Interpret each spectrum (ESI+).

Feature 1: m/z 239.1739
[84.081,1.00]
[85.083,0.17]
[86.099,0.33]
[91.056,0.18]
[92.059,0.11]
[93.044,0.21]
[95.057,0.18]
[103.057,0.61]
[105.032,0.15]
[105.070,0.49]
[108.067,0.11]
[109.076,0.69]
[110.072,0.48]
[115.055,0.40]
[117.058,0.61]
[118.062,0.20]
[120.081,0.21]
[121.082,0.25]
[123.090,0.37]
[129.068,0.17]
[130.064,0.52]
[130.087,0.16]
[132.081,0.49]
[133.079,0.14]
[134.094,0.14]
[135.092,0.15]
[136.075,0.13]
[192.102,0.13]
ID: Fragments with one fitting formula: 120.081 C8H10N+, 109.076 C6H9N2+, 84.081 C5H10N+. Observed at 2.0 min.

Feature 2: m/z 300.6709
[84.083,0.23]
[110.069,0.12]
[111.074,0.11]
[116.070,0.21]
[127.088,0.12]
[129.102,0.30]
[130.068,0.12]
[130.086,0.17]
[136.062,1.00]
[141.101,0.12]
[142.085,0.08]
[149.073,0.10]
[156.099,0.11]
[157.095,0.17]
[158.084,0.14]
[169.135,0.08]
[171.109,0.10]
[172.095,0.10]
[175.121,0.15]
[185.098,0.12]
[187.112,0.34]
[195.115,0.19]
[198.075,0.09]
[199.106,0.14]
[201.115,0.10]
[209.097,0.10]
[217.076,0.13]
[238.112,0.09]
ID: Unknown. Observed at 2.3 min.

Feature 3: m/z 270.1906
[85.041,0.25]
[91.057,0.11]
[98.003,0.06]
[98.062,0.81]
[99.064,0.14]
[103.053,0.14]
[109.076,0.08] [C6H9N2+]
[110.060,0.18] [C6H8NO+]
[113.106,0.23] [C6H13N2+]
[120.082,0.07] [C8H10N+]
[122.099,0.12]
[130.090,0.11]
[138.097,0.07]
[138.128,0.62] [C9H16N+]
[141.105,0.31]
[148.109,0.09] [C5H14N3O2+]
[149.072,0.08]
[150.048,0.06]
[153.101,0.06]
[164.105,0.07]
[166.121,0.53]
[167.124,0.09]
[168.113,0.08] [C8H14N3O+]
[170.054,0.06]
[183.151,1.00] [C10H19N2O+ (loss of C2H5N3O)]
[184.147,0.11]
[211.144,0.86] [C11H19N2O2+ (loss of CH5N3)]
[212.144,0.08]
ID: [M+H]+ of C12H23N5O2; a weak lead is cyclo(L-Leu-Arg), CC(C)CC1NC(=O)C(CCCNC(=N)N)NC1=O or something close to it. Estimated probability 0.55. Observed at 2.4 min.
Possible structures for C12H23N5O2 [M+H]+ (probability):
- cyclo(L-Leu-Arg), CC(C)CC1NC(=O)C(CCCNC(=N)N)NC1=O 0.55
- CCC(C)C1NC(=O)C(CCCNC(=N)N)NC1=O (in silico) 0.05
- other 0.40

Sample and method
Source: Mus musculus
Acquired on: maXis 4G
Sample metadata: material: caecum; extract: methanol-water (7:3); treatment: vehicle
Data set: Bile acids gavage experiment
Tags: bile acids, mice
